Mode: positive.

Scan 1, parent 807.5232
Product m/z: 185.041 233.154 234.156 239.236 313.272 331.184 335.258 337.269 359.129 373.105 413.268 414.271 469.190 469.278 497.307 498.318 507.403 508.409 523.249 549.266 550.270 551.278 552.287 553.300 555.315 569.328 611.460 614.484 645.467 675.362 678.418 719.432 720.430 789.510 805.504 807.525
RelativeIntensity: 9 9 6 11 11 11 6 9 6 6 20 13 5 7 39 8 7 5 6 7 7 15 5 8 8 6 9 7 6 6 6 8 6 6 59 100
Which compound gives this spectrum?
Losses from the precursor: H2O to 789.510, C6H10O5 to 645.467. Formula: undetermined. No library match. tR 9.7 min.

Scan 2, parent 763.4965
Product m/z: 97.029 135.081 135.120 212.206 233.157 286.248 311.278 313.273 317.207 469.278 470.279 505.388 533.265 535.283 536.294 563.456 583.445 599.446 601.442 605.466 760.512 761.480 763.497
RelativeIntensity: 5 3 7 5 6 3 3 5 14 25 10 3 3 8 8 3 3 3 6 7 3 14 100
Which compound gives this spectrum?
Losses from the precursor: C6H10O5 to 601.442. Fragments with one fitting formula: 135.081 C9H11O+, 97.029 C5H5O2+. Formula: undetermined. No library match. tR 9.7 min.

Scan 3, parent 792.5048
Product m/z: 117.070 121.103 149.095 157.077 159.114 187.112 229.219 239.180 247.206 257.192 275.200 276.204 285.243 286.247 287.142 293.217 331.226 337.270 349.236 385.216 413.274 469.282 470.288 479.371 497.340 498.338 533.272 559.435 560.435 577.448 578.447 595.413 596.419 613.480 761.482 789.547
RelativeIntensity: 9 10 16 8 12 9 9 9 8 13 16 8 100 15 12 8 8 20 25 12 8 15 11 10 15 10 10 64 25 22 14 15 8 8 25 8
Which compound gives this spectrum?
Fragments with one fitting formula: 117.070 C9H9+. Formula: undetermined. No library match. tR 9.8 min.

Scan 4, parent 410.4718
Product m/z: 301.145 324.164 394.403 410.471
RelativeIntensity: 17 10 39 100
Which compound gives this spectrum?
Tentative composition C28H60N+. tR 9.9 min.

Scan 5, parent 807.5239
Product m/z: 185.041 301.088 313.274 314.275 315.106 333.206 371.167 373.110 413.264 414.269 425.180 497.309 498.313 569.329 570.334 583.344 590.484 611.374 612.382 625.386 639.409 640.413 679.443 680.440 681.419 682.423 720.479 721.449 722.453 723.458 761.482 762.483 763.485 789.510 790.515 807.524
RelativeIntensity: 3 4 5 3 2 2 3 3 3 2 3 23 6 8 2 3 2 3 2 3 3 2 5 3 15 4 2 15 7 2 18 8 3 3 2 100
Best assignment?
Losses from the precursor: H2O to 789.510, C2H6O to 761.482. Formula: undetermined. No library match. tR 9.9 min.

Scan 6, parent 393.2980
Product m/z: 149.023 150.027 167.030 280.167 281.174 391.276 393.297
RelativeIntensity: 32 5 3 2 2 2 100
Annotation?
C22H42NaO4+; most likely C22H42O4 as [M+Na]+. No structure assigned. tR 9.9 min.

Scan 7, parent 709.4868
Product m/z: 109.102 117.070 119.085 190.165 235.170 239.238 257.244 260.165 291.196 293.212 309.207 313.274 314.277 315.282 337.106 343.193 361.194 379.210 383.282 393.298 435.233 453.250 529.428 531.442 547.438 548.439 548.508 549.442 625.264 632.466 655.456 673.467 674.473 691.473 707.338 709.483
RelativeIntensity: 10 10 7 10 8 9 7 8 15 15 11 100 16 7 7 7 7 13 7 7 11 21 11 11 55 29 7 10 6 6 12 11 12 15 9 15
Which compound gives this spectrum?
Losses from the precursor: H2O to 691.473, 2 H2O to 673.467, 3 H2O to 655.456. Fragments with one fitting formula: 119.085 C9H11+, 117.070 C9H9+. Formula: undetermined. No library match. tR 9.9 min.

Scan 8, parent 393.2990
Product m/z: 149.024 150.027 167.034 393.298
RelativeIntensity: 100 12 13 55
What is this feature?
C22H42NaO4+; most likely C22H42O4 as [M+Na]+. No structure assigned. tR 9.9 min.

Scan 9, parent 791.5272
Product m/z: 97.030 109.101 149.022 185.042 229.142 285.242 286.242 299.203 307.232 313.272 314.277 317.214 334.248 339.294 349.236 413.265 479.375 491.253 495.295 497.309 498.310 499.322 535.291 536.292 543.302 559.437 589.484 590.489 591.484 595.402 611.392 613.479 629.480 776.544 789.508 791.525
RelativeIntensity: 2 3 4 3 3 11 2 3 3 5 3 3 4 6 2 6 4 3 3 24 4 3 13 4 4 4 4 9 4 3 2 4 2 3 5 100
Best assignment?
Fragments with one fitting formula: 109.101 C8H13+. Formula: undetermined. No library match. tR 10.0 min.

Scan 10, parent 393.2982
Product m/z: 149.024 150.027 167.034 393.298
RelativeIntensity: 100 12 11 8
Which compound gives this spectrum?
C22H42NaO4+; most likely C22H42O4 as [M+Na]+. No structure assigned. tR 10.0 min.

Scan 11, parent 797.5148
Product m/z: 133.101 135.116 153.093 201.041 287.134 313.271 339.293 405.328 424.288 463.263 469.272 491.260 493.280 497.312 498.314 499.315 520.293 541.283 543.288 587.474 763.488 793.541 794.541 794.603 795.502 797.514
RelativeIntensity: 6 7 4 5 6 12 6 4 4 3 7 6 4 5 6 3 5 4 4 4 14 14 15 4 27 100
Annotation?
Fragments with one fitting formula: 135.116 C10H15+, 133.101 C10H13+. Formula: undetermined. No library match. tR 10.4 min.

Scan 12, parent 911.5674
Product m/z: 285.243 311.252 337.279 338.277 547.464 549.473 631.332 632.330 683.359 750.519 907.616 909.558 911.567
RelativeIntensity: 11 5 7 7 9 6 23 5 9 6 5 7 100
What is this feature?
Tentative composition C49H84O13P+. tR 10.5 min.

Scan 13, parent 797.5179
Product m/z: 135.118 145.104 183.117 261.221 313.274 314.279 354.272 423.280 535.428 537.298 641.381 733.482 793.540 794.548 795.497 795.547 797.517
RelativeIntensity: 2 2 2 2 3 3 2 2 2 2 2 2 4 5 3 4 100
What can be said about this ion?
Tentative composition C45H74NaO10+. tR 10.5 min.

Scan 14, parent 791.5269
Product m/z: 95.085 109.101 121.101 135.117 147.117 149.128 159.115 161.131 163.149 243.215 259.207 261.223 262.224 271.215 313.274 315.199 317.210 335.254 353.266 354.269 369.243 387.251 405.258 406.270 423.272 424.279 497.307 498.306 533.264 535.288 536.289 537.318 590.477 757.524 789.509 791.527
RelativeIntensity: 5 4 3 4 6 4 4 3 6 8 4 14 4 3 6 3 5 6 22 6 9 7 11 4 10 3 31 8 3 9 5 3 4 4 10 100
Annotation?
Fragments with one fitting formula: 163.149 C12H19+, 149.128 C6H17N2O2+, 147.117 C11H15+, 135.117 C10H15+, 121.101 C9H13+, 109.101 C8H13+. Formula: undetermined. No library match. tR 10.5 min.

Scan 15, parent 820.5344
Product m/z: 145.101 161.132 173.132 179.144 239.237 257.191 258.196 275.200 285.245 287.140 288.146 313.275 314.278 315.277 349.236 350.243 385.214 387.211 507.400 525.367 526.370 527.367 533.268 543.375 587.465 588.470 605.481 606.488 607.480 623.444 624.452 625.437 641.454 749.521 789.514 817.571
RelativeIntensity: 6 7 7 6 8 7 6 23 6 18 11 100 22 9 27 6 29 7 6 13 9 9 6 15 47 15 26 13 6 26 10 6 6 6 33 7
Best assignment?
Fragments with one fitting formula: 173.132 C13H17+, 161.132 C12H17+, 145.101 C11H13+. Formula: undetermined. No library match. tR 10.6 min.

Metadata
Source: Cyanobacteria
MS platform: maXis
Study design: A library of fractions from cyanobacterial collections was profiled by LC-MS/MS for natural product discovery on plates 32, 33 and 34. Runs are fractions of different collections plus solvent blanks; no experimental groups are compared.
Project: Cyanobacteria Plate 32 33 34
